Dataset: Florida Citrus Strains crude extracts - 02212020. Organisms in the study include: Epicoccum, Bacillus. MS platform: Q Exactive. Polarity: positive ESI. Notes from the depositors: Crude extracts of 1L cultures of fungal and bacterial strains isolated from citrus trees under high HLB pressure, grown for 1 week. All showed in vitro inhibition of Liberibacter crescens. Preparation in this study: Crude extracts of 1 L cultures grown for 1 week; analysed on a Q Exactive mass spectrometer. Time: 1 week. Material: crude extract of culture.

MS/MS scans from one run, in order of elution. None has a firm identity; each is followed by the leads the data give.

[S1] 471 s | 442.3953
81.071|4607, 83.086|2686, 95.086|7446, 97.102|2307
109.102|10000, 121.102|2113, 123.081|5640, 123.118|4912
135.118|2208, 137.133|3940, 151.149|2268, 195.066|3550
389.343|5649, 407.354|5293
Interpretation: Fragments with one fitting formula: 151.149 C11H19+, 137.133 C10H17+, 135.118 C10H15+, 123.118 C9H15+, 123.081 C8H11O+, 121.102 C9H13+, 109.102 C8H13+, 97.102 C7H13+, 95.086 C7H11+, 83.086 C6H11+, 81.071 C6H9+.

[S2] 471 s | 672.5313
81.071|4551 "C6H9+", 83.086|3826 "C6H11+", 89.061|4255 "C4H9O2+", 95.086|8921 "C7H11+"
97.066|5435 "C6H9O+", 97.102|3662 "C7H13+", 99.045|3005 "C5H7O2+", 107.086|3840 "C8H11+"
109.102|10000 "C8H13+", 121.102|4622 "C9H13+", 123.081|6562 "C8H11O+", 123.118|5620 "C9H15+"
137.133|3030 "C10H17+", 149.133|2913 "C11H17+"
Interpretation: Ion C34H74NO11+, likely [M+NH4]+ of C34H70O11; structure open. A better scan would help confirm this.
Structure candidates for C34H70O11 [M+NH4]+, most likely first: CCCCOC(C)COC(C)COC(C)COC(C)COC(C)COC(C)COC(C)COC(C)COC(C)COC(C)CO (13%) | CCCCOCC(C)OCC(C)OCC(C)OCC(C)OCC(C)OCC(C)OCC(C)OCC(C)OCC(C)OCC(C)O (in silico) (10%) | none of these (77%)

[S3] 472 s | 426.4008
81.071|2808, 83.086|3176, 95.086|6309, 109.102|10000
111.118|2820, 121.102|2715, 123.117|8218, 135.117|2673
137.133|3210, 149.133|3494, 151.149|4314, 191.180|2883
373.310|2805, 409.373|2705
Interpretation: Fragments with one fitting formula: 151.149 C11H19+, 149.133 C11H17+, 137.133 C10H17+, 135.117 C10H15+, 123.117 C9H15+, 121.102 C9H13+, 111.118 C8H15+, 109.102 C8H13+, 95.086 C7H11+, 83.086 C6H11+, 81.071 C6H9+.

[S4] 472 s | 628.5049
81.071|4529 "C6H9+", 83.086|3989 "C6H11+", 89.061|2128 "C4H9O2+", 95.086|7397 "C7H11+"
97.066|3691 "C6H9O+", 97.102|2847 "C7H13+", 99.045|2372 "C5H7O2+", 107.086|3555 "C8H11+"
109.102|10000 "C8H13+", 121.102|4597 "C9H13+", 123.081|5801 "C8H11O+", 123.118|6450 "C9H15+"
135.117|2490 "C10H15+", 149.133|2986 "C11H17+"
Interpretation: Tentative composition C32H70NO10+. A better scan would help confirm this.
Structure candidates for C32H66O10 [M+NH4]+, most likely first: CCCCCCCCCCCCCCOCCOCCOCCOCCOCCOCCOCCOCCOCCO (30%) | none of these (70%)

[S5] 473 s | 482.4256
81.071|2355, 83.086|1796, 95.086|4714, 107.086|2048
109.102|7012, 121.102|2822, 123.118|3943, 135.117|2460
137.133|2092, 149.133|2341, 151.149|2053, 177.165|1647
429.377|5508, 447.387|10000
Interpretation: Fragments with one fitting formula: 151.149 C11H19+, 149.133 C11H17+, 137.133 C10H17+, 135.117 C10H15+, 123.118 C9H15+, 121.102 C9H13+, 109.102 C8H13+, 107.086 C8H11+, 95.086 C7H11+, 83.086 C6H11+, 81.071 C6H9+.

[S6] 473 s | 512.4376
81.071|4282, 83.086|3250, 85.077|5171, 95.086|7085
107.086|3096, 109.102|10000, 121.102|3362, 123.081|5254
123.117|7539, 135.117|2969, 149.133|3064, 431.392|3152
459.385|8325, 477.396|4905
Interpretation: Fragments with one fitting formula: 149.133 C11H17+, 135.117 C10H15+, 123.117 C9H15+, 123.081 C8H11O+, 121.102 C9H13+, 109.102 C8H13+, 107.086 C8H11+, 95.086 C7H11+, 85.077 C4H9N2+, 83.086 C6H11+, 81.071 C6H9+.

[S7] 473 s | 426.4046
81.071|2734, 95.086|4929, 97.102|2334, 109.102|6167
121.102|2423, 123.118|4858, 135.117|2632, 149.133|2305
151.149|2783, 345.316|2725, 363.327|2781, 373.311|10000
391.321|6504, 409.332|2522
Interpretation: Fragments with one fitting formula: 151.149 C11H19+, 149.133 C11H17+, 135.117 C10H15+, 123.118 C9H15+, 121.102 C9H13+, 109.102 C8H13+, 97.102 C7H13+, 95.086 C7H11+, 81.071 C6H9+.

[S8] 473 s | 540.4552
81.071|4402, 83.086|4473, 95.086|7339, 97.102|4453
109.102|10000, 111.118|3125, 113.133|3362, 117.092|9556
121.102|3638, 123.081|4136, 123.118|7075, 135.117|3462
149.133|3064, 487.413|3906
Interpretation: Tentative formulas, best first: C34H58N3O2+ (92% of fragment height). The first would be C34H57N3O2 as [M+H]+. If C34H58N3O2+: main product ions: 149.133 C11H17+, 135.117 C10H15+, 123.118 C9H15+, 123.081 C8H11O+, 121.102 C9H13+, 117.092 C6H13O2+, 113.133 C8H17+, 111.118 C8H15+, 109.102 C8H13+, 97.102 C7H13+, 95.086 C7H11+, 83.086 C6H11+, 81.071 C6H9+.

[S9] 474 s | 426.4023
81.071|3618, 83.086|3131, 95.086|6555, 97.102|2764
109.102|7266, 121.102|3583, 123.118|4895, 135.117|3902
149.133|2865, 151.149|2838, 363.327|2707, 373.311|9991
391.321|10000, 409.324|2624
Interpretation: Fragments with one fitting formula: 151.149 C11H19+, 149.133 C11H17+, 135.117 C10H15+, 123.118 C9H15+, 121.102 C9H13+, 109.102 C8H13+, 97.102 C7H13+, 95.086 C7H11+, 83.086 C6H11+, 81.071 C6H9+.

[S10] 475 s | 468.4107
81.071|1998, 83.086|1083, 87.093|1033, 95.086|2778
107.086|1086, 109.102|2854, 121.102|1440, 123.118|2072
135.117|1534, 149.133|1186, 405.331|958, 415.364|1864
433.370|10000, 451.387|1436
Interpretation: Fragments with one fitting formula: 149.133 C11H17+, 135.117 C10H15+, 123.118 C9H15+, 121.102 C9H13+, 109.102 C8H13+, 107.086 C8H11+, 95.086 C7H11+, 87.093 C4H11N2+, 83.086 C6H11+, 81.071 C6H9+.

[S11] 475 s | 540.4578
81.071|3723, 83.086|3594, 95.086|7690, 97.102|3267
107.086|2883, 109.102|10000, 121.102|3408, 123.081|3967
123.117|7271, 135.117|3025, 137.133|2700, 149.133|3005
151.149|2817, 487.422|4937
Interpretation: Fragments with one fitting formula: 151.149 C11H19+, 149.133 C11H17+, 137.133 C10H17+, 135.117 C10H15+, 123.117 C9H15+, 123.081 C8H11O+, 121.102 C9H13+, 109.102 C8H13+, 107.086 C8H11+, 97.102 C7H13+, 95.086 C7H11+, 83.086 C6H11+, 81.071 C6H9+.

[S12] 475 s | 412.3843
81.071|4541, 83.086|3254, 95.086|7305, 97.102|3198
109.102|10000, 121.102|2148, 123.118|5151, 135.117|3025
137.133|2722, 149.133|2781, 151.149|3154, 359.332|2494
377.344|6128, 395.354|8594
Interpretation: Fragments with one fitting formula: 151.149 C11H19+, 149.133 C11H17+, 137.133 C10H17+, 135.117 C10H15+, 123.118 C9H15+, 121.102 C9H13+, 109.102 C8H13+, 97.102 C7H13+, 95.086 C7H11+, 83.086 C6H11+, 81.071 C6H9+.

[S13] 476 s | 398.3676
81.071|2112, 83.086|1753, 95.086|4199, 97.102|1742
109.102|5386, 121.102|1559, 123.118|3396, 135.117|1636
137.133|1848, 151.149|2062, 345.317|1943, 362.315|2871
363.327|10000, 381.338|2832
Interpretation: Fragments with one fitting formula: 151.149 C11H19+, 137.133 C10H17+, 135.117 C10H15+, 123.118 C9H15+, 121.102 C9H13+, 109.102 C8H13+, 97.102 C7H13+, 95.086 C7H11+, 83.086 C6H11+, 81.071 C6H9+.

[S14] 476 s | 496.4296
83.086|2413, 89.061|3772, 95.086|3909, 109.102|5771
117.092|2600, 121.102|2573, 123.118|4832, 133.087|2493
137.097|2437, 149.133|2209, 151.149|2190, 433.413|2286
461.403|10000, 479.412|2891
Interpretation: Fragments with one fitting formula: 151.149 C11H19+, 149.133 C11H17+, 137.097 C9H13O+, 133.087 C6H13O3+, 123.118 C9H15+, 121.102 C9H13+, 117.092 C6H13O2+, 109.102 C8H13+, 95.086 C7H11+, 89.061 C4H9O2+, 83.086 C6H11+. Often a marker: 133.087 (polyethylene glycol unit), 89.061 (polyethylene glycol unit); isomers are possible.

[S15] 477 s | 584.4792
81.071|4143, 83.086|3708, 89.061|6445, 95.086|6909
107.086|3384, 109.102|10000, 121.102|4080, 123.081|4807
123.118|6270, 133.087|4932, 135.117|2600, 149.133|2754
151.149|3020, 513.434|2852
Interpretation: Fragments with one fitting formula: 151.149 C11H19+, 149.133 C11H17+, 135.117 C10H15+, 133.087 C6H13O3+, 123.118 C9H15+, 123.081 C8H11O+, 121.102 C9H13+, 109.102 C8H13+, 107.086 C8H11+, 95.086 C7H11+, 89.061 C4H9O2+, 83.086 C6H11+, 81.071 C6H9+. Often a marker: 133.087 (polyethylene glycol unit), 89.061 (polyethylene glycol unit); isomers are possible.
